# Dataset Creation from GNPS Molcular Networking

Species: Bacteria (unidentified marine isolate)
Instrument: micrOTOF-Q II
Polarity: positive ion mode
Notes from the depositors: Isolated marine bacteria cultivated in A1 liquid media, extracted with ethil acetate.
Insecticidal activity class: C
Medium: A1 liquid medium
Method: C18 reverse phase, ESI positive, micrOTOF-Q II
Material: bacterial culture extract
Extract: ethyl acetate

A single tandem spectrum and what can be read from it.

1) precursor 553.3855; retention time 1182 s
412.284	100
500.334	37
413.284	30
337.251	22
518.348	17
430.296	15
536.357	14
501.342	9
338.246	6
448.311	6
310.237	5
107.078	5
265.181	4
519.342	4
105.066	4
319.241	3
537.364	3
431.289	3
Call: Neutral losses: NH3 to 536.357, H2O + NH3 to 518.348. Fragments: 536.357 C30H50NO7+, 518.348 C30H48NO6+, 500.334 C30H46NO5+, 310.237 C18H32NO3+. Tentative composition C30H53N2O7+.
